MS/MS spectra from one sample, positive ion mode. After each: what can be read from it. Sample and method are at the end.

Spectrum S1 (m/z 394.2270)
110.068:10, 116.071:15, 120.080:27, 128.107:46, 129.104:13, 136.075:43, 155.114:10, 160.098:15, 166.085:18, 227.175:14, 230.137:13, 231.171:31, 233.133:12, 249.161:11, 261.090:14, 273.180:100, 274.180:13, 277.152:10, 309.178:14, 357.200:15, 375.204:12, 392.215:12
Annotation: Small ions: 128.107 C7H14NO+, 120.080 C8H10N+, 116.071 C5H10NO2+. RT = 206 s

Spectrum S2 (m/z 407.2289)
120.079:51, 123.044:10 "C7H7O2+", 128.107:25 "C7H14NO+", 136.076:23 "C8H10NO+", 139.041:12, 166.086:56 "C9H12NO2+", 180.101:11 "C10H14NO2+", 196.142:13, 199.179:11, 224.139:13 "C11H18N3O2+", 230.140:14, 231.112:12 "C13H15N2O2+", 242.150:18 "C11H20N3O3+", 244.145:12, 245.187:27, 249.162:25, 259.106:11, 277.155:17 "C15H21N2O3+", 287.197:100 "C14H27N2O4+", 288.198:12, 323.195:13 "C17H27N2O4+", 389.220:17
Annotation: Tentative composition C20H31N4O5+. RT = 221 s

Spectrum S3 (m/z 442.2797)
121.105:4, 130.050:28 "C5H8NO3+", 133.111:4, 135.111:4, 139.111:20 "C9H15O+", 147.115:4, 161.131:4, 173.095:4 "C12H13O+", 277.218:14, 278.218:4, 295.228:27 "C21H29N+•", 296.228:14, 313.243:6, 396.273:4 "C22H38NO5+", 423.309:5, 440.149:6, 442.279:100 "C23H40NO7+ precursor"
Annotation: Tentative composition C23H40NO7+. RT = 308 s

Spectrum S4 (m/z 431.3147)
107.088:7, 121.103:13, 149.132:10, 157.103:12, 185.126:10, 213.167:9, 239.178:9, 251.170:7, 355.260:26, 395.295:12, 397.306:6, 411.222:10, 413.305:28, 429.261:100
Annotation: Composition C27H43O4+; not identified further. A better scan would help confirm this. RT = 310 s

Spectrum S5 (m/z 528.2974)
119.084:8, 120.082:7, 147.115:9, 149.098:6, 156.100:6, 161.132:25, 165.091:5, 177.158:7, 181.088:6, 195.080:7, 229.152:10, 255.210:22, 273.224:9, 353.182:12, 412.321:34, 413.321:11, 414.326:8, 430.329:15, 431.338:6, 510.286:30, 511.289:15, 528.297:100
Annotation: Tentative composition C27H46NO7S+. A better scan would help confirm this. RT = 245 s

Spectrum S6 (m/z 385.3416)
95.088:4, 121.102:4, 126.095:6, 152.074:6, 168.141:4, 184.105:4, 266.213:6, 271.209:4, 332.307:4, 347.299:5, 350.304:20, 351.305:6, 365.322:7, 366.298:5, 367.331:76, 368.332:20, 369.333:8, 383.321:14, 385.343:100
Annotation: Losses from the precursor: H2O to 367.331, H2O + NH3 to 350.304. Tentative formulas, best first: C22H45N2O3+, score 0.71. Top candidate: [M+H]+ of C22H44N2O3. Assuming C22H45N2O3+: main product ions: 367.331 C22H43N2O2+, 350.304 C22H40NO2+, 121.102 C9H13+. RT = 308 s

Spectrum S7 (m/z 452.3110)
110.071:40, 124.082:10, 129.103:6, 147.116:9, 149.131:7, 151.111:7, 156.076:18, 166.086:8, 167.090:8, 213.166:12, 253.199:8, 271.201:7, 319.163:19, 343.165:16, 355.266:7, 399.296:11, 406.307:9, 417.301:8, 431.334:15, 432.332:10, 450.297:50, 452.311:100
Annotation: Tentative composition C24H42N3O5+. A better scan would help confirm this. RT = 270 s

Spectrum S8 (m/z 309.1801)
91.055:9 "C7H7+", 119.048:17, 120.081:15 "C8H10N+", 130.065:5 "C9H8N+", 136.076:100 "C8H10NO+", 137.077:13, 139.040:8 "C7H7O3+", 146.116:33, 157.076:5 "C10H9N2+", 183.108:5, 194.019:5, 204.105:7, 249.099:5, 249.162:6, 251.147:7, 264.162:8, 309.179:29 "C16H25N2O4+ precursor"
Annotation: Ion C16H25N2O4+, likely [M+H]+ of C16H24N2O4; structure open. Likely class: Carboxylic acids and derivatives. A better scan would help confirm this. RT = 218 s

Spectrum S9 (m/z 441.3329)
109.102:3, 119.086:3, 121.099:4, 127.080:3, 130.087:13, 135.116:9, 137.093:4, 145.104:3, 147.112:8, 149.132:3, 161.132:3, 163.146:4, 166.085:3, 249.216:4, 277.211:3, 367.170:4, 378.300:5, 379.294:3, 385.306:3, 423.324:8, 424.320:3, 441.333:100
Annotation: Small ions: 161.132 C12H17+, 149.132 C11H17+, 147.112 C6H15N2O2+, 135.116 C10H15+, 119.086 C9H11+, 109.102 C8H13+. RT = 302 s

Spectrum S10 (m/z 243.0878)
103.054:11 "C8H7+", 115.056:8, 116.046:6 "C3H6N3O2+", 117.070:8 "C9H9+", 130.061:7, 131.051:8, 145.075:15, 155.050:71, 156.052:7, 170.070:27, 171.041:14, 171.072:10, 172.086:43 "C10H10N3+", 173.061:8, 183.043:41, 195.136:7, 198.066:46 "C11H8N3O+", 199.063:9, 200.081:8 "C11H10N3O+", 216.076:26 "C11H10N3O2+", 227.032:10, 243.087:100 "C12H11N4O2+ precursor"
Annotation: [M+H]+ of C12H10N4O2; best candidate, uncertain: lumichrome, Cc1cc2nc3[nH]c(=O)[nH]c(=O)c3nc2cc1C. Likely class: Pteridines and derivatives. RT = 235 s.
Ranked candidates for C12H10N4O2 [M+H]+: lumichrome, Cc1cc2nc3[nH]c(=O)[nH]c(=O)c3nc2cc1C, p=0.58 | not listed, p=0.42

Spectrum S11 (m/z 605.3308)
120.079:5, 124.076:5 "C7H10NO+", 162.093:4, 164.070:6 "C9H10NO2+", 180.101:84 "C10H14NO2+", 199.141:4, 241.109:4, 255.111:6, 287.138:6 "C16H19N2O3+", 296.137:4, 301.123:4, 301.155:5 "C17H21N2O3+", 302.154:5 "C21H20NO+", 303.170:33 "C17H23N2O3+", 304.145:4 "C19H18N3O+", 357.182:100 "C20H25N2O4+", 358.183:27, 359.186:9, 480.237:6 "C28H34NO6+", 481.245:5 "C26H33N4O5+", 603.275:4, 605.334:45 "C34H45N4O6+ precursor"
Annotation: Tentative composition C34H45N4O6+. Likely class: Tetrapyrroles and derivatives. A better scan would help confirm this. RT = 274 s

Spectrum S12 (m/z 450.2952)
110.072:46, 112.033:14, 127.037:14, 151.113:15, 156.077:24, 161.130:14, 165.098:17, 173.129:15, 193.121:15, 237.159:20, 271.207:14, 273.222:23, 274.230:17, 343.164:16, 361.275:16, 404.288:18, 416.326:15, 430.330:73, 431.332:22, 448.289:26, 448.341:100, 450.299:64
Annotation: Losses from the precursor: CH2O2 to 404.288. Small ions: 156.077 C6H10N3O2+. RT = 275 s

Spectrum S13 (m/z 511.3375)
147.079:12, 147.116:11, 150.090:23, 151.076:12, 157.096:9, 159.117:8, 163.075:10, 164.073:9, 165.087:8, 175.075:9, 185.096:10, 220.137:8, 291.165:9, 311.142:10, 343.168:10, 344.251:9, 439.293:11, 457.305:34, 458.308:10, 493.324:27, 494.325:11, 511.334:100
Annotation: Losses from the precursor: 3 H2O to 457.305. Small ions: 159.117 C12H15+, 151.076 C9H11O2+, 147.116 C11H15+. RT = 289 s

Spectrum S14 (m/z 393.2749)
107.083:6, 131.087:9, 147.078:7, 151.074:8, 151.106:7, 166.086:11 "C9H12NO2+", 185.098:10, 229.139:7, 253.159:11, 266.145:10, 271.172:12, 328.228:7 "C21H30NO2+", 343.173:7, 357.253:16 "C22H33N2O2+", 359.268:6, 361.173:7, 374.205:6, 375.264:100 "C22H35N2O3+", 376.274:21, 377.278:20, 391.203:15, 393.276:95 "C22H37N2O4+ precursor"
Annotation: Ion C22H37N2O4+, likely [M+H]+ of C22H36N2O4; structure open. RT = 276 s

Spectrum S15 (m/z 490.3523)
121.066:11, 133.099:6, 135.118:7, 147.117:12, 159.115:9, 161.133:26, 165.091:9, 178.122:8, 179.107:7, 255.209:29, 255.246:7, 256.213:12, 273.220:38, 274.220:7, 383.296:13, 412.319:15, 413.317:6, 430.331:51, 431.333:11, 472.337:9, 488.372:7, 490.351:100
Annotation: Ion C29H48NO5+, likely [M+H]+ of C29H47NO5; structure open. RT = 284 s

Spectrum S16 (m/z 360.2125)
110.071:7 "C5H8N3+", 120.080:13 "C8H10N+", 128.108:9, 155.120:7, 156.100:21, 183.115:7, 184.094:9, 186.125:15, 189.121:12, 197.127:9, 200.136:13, 201.122:100 "C9H17N2O3+", 202.128:12, 203.080:8, 214.121:11, 228.134:15 "C10H18N3O3+", 229.119:35, 231.166:8, 245.189:11 "C15H23N3+•", 251.148:7 "C11H23O6+", 273.181:20 "C13H25N2O4+", 295.174:8
Annotation: Tentative composition C16H30N3O6+. A better scan would help confirm this. RT = 215 s.
Ranked candidates for C16H29N3O6 [M+H]+: Asp-Ile-Leu, CCC(C)C(NC(=O)C(N)CC(=O)O)C(=O)NC(CC(C)C)C(=O)O, p=0.12 | Asp-Ile-Ile, CCC(C)C(NC(=O)C(NC(=O)C(N)CC(=O)O)C(C)CC)C(=O)O, p=0.10 | Asp-Leu-Leu, CC(C)CC(NC(=O)C(CC(C)C)NC(=O)C(N)CC(=O)O)C(=O)O, p=0.07 | Leu-Asp-Leu, CC(C)CC(N)C(=O)NC(CC(=O)O)C(=O)NC(CC(C)C)C(=O)O, p=0.06 | Asp-Leu-Ile, CCC(C)C(NC(=O)C(CC(C)C)NC(=O)C(N)CC(=O)O)C(=O)O, p=0.05 | not listed, p=0.60

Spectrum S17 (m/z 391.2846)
109.101:6 "C8H13+", 133.101:7 "C10H13+", 137.097:5, 145.101:14 "C11H13+", 147.116:7, 151.115:6, 157.100:7, 159.118:9 "C12H15+", 161.132:7 "C12H17+", 185.134:5, 187.148:7 "C14H19+", 199.151:9, 201.163:6 "C15H21+", 213.162:5, 225.160:5, 241.193:6, 337.253:24 "C24H33O+", 355.263:100 "C24H35O2+", 356.266:25, 373.273:40 "C24H37O3+", 374.277:12, 391.282:7 "C24H39O4+ precursor"
Annotation: [M+H]+ of C24H38O4; a weak lead is 3a,7k-chenodeoxy-cholic-acid, CC(CCC(=O)O)C1CCC2C3C(=O)CC4CC(O)CCC4(C)C3CCC12C or something close to it. Likely class: Steroids and steroid derivatives. RT = 254 s.
Ranked candidates: 3a,7k-chenodeoxy-cholic-acid, CC(CCC(=O)O)C1CCC2C3C(=O)CC4CC(O)CCC4(C)C3CCC12C as [M+H]+, p=0.21 | 3beta-Hydroxy-11-oxo-5beta-cholan-24-oic Acid, CC(CCC(=O)O)C1CCC2C3CCC4CC(O)CCC4(C)C3C(=O)CC12C as [M+H]+, p=0.09 | CC(CCC(=O)O)C1CCC2C3CC(=O)C4CC(O)CCC4(C)C3CCC12C as [M+H]+, p=0.08 | 6a,12a-Dihydroxylithocholic acid, CC(CCC(=O)O)C1CCC2C3CC(O)C4CC(O)CCC4(C)C3CC(O)C12C as [M+H-H2O]+, p=0.05 | CC(CCC(=O)O)C1CCC2C3CCC4CCCCC4(C)C3C(=O)C(O)C12C as [M+H]+, p=0.03 | not listed, p=0.54

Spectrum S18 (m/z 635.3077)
163.043:6, 180.102:23 "C10H14NO2+", 291.167:5, 301.156:6, 303.172:12 "C20H21N3+•", 304.172:7, 327.129:11 "C13H19N4O6+", 345.144:100 "C18H21N2O5+", 346.147:27, 510.221:13 "C27H32N3O7+", 511.224:6, 635.305:26 "C34H43N4O8+ precursor"
Annotation: Ion C34H43N4O8+, likely [M+H]+ of C34H42N4O8; structure open. Likely class: Tetrapyrroles and derivatives. RT = 307 s

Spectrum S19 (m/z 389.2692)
131.084:12, 143.083:16, 157.102:10 "C12H13+", 169.103:13, 175.110:9, 183.116:9 "C14H15+", 197.132:10 "C15H17+", 227.146:13, 235.148:9, 245.153:20 "C16H21O2+", 271.169:14 "C18H23O2+", 297.182:14, 307.242:14 "C23H31+", 335.235:37, 336.238:14, 351.228:11, 353.247:100 "C24H33O2+", 354.251:30, 369.243:9, 371.258:40 "C24H35O3+", 372.258:16, 389.268:34 "C24H37O4+ precursor"
Annotation: [M+H-H2O]+ of C24H38O5; best candidate, uncertain: 7-Ketodeoxycholic acid, CC(CCC(=O)O)C1CCC2C3C(=O)CC4CC(O)CCC4(C)C3CC(O)C12C. Likely class: Steroids and steroid derivatives. RT = 297 s.
Ranked candidates: 7-Ketodeoxycholic acid, CC(CCC(=O)O)C1CCC2C3C(=O)CC4CC(O)CCC4(C)C3CC(O)C12C as [M+H-H2O]+, p=0.69 | CC(CCC(=O)O)C1CCC2C3=CCC4CC(O)CCC4(C)C3=CC(O)C21C as [M+H]+, p=0.04 | not listed, p=0.27

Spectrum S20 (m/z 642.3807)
120.079:9, 187.108:34 "C8H15N2O3+", 197.126:11, 199.144:10 "C10H19N2O2+", 214.154:18 "C10H20N3O2+", 224.141:10 "C13H20O3+•", 225.124:25 "C11H17N2O3+", 229.155:9 "C11H21N2O3+", 242.150:27 "C11H20N3O3+", 244.128:8 "C10H18N3O4+", 281.156:12 "C8H21N6O5+", 307.173:11 "C10H23N6O5+", 325.186:30, 326.171:16, 343.199:19, 403.240:8 "C14H35N4O9+", 438.266:13 "C16H36N7O7+", 456.281:41 "C21H38N5O6+", 457.285:17, 624.367:12, 640.422:9, 642.382:100 "C29H52N7O9+ precursor"
Annotation: Ion C29H52N7O9+, likely [M+H]+ of C29H51N7O9; structure open. RT = 219 s

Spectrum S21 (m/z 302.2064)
110.075:6, 120.081:14 "C8H10N+", 125.081:5, 132.102:23 "C6H14NO2+", 138.089:9, 143.118:100 "C7H15N2O+", 144.119:9, 157.129:7, 171.111:57, 172.116:8, 177.055:10, 180.102:11, 189.126:9, 197.129:10, 199.010:7, 233.166:12, 257.010:9, 260.200:6, 263.139:8, 270.191:9, 280.032:10, 302.203:13
Annotation: Ion C14H28N3O4+, likely [M+H]+ of C14H27N3O4; structure open. A better scan would help confirm this. RT = 208 s.
Ranked candidates for C14H27N3O4 [M+H]+: Gly-Leu-Leu, CC(C)CC(NC(=O)C(CC(C)C)NC(=O)CN)C(=O)O, p=0.05 | Gly-Leu-Ile, CCC(C)C(NC(=O)C(CC(C)C)NC(=O)CN)C(=O)O, p=0.04 | CC(C)CC(N)C(=O)NCC(=O)NC(CC(C)C)C(=O)O, p=0.04 | not listed, p=0.87

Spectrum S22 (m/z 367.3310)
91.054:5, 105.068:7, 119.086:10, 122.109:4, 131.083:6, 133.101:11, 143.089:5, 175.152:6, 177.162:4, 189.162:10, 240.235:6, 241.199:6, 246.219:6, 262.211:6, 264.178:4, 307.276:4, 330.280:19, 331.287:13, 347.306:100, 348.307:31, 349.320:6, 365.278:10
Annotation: Small ions: 133.101 C10H13+, 91.054 C7H7+. RT = 309 s

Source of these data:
Organism: Homo sapiens
MS platform: maXis
Study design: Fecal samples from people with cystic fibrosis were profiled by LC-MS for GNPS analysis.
Material: feces
Clinical group: cystic fibrosis
Project: CF Fecal study
MassIVE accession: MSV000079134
